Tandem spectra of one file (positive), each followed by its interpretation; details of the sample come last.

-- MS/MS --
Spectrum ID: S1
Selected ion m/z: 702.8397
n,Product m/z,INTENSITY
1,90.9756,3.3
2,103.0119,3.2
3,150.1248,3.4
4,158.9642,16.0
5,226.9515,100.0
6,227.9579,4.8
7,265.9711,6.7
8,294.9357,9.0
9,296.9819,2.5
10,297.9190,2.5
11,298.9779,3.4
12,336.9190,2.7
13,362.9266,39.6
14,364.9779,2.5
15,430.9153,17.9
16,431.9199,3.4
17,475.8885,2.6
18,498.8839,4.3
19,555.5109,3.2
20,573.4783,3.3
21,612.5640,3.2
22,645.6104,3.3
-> Reads as salt cluster ion (C7H9N2O21Na9K+). Retention time: 10.9 min.

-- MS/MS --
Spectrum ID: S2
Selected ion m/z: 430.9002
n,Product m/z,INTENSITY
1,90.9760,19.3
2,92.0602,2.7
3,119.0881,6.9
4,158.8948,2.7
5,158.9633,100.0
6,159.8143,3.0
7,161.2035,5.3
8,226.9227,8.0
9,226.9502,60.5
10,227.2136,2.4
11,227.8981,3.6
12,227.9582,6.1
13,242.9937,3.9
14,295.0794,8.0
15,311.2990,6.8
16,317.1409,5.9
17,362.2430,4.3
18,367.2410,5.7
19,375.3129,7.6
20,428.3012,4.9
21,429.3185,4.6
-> Reads as inorganic or metal-containing ion. Retention time: 11.6 min.

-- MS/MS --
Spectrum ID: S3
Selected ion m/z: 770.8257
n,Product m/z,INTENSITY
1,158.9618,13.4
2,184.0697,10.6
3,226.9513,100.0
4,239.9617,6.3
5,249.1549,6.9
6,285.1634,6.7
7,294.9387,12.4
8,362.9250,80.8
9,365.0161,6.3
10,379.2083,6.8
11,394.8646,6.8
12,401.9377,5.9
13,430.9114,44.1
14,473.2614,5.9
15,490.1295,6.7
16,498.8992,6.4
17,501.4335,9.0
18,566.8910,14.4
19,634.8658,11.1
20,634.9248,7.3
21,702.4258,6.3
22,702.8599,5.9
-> Reads as salt cluster ion (C8H13O23S2Na10+). Retention time: 10.4 min.

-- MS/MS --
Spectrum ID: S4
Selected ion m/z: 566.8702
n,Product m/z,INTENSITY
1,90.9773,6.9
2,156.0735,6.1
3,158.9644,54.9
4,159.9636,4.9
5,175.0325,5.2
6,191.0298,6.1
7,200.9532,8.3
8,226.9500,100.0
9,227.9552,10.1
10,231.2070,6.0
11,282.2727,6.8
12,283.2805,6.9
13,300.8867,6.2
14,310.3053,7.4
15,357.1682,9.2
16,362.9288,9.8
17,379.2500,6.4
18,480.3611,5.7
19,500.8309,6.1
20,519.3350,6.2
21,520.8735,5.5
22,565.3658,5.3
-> Reads as inorganic or metal-containing ion. This scan alone may not settle the call. Retention time: 9.8 min.

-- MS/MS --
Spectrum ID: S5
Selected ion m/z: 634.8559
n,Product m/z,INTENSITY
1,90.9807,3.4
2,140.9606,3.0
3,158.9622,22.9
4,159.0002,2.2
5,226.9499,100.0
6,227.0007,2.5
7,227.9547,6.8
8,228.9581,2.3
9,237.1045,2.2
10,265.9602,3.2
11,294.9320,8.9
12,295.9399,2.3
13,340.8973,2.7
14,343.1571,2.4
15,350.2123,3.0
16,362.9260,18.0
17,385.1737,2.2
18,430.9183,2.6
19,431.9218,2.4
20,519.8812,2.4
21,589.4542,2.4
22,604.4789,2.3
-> Reads as inorganic or metal-containing ion. Retention time: 11.6 min.

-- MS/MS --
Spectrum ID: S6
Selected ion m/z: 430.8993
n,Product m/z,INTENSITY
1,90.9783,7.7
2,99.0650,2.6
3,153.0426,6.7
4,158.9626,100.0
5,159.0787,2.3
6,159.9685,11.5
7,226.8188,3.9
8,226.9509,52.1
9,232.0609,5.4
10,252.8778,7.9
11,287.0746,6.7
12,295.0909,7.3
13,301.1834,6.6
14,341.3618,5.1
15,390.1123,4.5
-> Reads as inorganic or metal-containing ion. Retention time: 11.1 min.

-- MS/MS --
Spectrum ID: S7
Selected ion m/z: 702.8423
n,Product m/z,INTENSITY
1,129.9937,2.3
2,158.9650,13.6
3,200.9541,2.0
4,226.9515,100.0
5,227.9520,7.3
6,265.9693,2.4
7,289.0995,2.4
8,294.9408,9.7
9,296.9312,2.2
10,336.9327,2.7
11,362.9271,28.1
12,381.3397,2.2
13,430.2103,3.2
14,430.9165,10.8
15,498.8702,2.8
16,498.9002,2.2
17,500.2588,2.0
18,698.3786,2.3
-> Reads as salt cluster ion (C7H9N2O21Na9K+). Retention time: 11.5 min.

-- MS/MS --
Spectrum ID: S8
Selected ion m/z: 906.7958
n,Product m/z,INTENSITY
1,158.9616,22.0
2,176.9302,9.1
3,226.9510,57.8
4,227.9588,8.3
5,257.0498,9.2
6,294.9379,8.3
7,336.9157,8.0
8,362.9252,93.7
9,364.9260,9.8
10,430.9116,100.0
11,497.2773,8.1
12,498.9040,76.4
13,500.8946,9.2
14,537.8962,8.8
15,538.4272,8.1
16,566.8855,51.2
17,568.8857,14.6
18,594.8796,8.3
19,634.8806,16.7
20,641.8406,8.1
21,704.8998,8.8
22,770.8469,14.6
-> Reads as salt cluster ion (C10H15O27S2Na12+). Retention time: 11.3 min.

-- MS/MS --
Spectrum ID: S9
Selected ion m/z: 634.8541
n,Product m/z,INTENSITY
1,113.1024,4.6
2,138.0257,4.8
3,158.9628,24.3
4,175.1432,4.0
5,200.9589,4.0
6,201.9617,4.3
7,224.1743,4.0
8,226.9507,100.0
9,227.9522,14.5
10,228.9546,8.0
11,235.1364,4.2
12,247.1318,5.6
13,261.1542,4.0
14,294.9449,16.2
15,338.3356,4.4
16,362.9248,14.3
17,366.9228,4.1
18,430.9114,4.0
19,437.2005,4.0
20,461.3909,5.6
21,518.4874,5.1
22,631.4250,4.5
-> Reads as inorganic or metal-containing ion. Retention time: 10.0 min.

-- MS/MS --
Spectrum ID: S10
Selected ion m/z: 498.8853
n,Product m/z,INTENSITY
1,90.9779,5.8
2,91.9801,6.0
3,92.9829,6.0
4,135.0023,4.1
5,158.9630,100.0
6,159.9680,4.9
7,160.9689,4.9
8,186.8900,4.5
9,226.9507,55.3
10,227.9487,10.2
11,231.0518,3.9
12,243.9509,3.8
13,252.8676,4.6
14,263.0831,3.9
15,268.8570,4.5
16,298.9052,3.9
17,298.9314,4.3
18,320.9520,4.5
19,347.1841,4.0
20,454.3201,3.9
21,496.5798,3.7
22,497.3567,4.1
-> Reads as inorganic or metal-containing ion. Retention time: 10.4 min.

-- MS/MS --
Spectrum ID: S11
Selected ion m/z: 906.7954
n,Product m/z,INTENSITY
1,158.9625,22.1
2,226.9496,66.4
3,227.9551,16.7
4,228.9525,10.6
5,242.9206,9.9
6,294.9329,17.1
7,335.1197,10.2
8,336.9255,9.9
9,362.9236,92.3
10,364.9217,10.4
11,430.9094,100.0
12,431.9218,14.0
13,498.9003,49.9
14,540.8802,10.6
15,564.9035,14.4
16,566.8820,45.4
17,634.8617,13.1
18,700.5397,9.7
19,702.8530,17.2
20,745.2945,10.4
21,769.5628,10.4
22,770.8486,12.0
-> Reads as salt cluster ion (C10H15O27S2Na12+). This scan alone may not settle the call. Retention time: 11.8 min.

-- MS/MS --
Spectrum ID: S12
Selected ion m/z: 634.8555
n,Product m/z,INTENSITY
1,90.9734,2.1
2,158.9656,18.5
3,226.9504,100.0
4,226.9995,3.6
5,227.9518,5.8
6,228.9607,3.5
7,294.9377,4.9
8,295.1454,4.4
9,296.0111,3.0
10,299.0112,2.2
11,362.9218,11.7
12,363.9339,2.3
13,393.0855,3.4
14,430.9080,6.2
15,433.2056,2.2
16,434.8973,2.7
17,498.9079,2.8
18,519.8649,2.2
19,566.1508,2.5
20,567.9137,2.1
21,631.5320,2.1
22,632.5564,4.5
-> Reads as inorganic or metal-containing ion. Retention time: 11.1 min.

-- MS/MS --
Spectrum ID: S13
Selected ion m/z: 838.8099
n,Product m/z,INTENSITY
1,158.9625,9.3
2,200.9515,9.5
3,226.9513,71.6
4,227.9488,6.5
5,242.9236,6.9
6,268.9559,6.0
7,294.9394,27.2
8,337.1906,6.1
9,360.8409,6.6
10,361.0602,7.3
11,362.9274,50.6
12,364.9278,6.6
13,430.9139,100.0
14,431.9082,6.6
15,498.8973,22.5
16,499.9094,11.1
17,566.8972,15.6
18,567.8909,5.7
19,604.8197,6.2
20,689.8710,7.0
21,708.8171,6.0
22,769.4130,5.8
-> Reads as salt cluster ion (C9H11N2O25Na11K+). This scan alone may not settle the call. Retention time: 10.7 min.

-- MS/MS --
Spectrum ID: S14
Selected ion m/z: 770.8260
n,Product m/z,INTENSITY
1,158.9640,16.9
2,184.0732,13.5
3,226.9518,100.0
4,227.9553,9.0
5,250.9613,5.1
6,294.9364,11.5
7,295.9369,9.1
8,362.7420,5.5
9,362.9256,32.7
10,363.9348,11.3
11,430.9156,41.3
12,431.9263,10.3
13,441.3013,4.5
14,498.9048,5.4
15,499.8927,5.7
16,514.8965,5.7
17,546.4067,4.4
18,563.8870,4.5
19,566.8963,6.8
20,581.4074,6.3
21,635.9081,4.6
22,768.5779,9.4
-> Reads as salt cluster ion (C8H13O23S2Na10+). Retention time: 10.9 min.

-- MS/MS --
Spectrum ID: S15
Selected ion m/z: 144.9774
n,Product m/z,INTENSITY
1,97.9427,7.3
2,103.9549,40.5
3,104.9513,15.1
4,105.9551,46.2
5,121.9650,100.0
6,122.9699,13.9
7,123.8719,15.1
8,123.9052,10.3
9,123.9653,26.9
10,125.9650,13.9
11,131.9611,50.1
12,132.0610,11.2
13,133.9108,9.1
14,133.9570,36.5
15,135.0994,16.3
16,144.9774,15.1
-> Reads as inorganic or metal-containing ion. This scan alone may not settle the call. Retention time: 11.0 min.

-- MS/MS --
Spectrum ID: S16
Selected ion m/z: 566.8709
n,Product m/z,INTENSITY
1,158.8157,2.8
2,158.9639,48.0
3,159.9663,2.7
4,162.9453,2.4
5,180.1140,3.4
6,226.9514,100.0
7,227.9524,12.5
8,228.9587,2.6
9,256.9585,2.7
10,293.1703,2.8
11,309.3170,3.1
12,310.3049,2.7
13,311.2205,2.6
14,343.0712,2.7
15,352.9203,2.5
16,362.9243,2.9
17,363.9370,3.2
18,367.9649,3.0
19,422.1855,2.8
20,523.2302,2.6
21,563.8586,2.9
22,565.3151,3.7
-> Reads as inorganic or metal-containing ion. Retention time: 10.9 min.

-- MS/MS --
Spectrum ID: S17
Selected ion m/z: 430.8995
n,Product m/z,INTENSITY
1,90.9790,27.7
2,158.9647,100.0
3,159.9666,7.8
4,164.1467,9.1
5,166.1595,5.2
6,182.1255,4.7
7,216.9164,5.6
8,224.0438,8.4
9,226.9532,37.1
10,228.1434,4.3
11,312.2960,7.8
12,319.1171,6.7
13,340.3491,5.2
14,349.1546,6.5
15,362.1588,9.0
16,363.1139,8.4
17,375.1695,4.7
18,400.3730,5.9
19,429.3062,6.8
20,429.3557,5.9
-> Reads as inorganic or metal-containing ion. Retention time: 10.5 min.

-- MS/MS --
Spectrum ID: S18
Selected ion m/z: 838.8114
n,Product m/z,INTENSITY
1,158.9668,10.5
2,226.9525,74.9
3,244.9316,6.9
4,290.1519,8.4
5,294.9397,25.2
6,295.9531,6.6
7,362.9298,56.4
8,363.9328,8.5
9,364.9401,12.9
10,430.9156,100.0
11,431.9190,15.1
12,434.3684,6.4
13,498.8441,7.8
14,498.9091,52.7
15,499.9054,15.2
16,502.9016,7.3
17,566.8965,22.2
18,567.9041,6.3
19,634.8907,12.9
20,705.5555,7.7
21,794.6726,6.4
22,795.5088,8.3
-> Reads as salt cluster ion (C9H11N2O25Na11K+). Retention time: 11.3 min.

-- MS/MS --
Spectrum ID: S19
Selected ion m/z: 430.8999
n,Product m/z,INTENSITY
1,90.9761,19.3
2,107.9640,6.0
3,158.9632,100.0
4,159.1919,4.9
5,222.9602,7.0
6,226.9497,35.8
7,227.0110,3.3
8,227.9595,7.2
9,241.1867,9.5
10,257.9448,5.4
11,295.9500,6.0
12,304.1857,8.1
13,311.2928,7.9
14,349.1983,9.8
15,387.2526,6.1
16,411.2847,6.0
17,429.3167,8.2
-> Reads as inorganic or metal-containing ion. Retention time: 10.0 min.

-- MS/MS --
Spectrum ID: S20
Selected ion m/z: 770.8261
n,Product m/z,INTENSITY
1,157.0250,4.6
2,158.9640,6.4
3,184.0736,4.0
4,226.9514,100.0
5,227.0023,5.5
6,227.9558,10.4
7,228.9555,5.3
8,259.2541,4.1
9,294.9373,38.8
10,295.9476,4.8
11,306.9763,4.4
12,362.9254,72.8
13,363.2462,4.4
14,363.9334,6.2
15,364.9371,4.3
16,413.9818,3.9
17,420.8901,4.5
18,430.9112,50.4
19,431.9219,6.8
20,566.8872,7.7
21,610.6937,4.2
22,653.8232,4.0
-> Reads as salt cluster ion (C8H13O23S2Na10+). Retention time: 11.5 min.

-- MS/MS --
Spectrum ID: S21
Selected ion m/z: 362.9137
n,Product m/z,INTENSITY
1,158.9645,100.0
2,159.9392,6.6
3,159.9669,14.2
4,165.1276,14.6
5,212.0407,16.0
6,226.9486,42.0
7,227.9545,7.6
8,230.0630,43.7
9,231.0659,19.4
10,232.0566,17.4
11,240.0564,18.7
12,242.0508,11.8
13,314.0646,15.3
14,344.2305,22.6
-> Reads as inorganic or metal-containing ion. This scan alone may not settle the call. Retention time: 10.2 min.

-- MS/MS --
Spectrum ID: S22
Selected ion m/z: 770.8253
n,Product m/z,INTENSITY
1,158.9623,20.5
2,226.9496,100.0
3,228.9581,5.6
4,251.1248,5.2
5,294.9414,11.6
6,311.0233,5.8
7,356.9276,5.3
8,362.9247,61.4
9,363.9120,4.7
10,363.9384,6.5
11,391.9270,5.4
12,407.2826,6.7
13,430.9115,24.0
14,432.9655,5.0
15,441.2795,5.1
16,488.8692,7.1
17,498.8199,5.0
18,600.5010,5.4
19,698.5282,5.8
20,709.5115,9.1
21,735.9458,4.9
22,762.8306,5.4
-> Reads as salt cluster ion (C8H13O23S2Na10+). This scan alone may not settle the call. Retention time: 9.8 min.

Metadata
Organism or sample type: Acropora yongei
Instrument: maXis
This injection: method: C18 UPLC, positive ESI, maXis Q-TOF; extract: 70% methanol; material: coral tissue extract
Title: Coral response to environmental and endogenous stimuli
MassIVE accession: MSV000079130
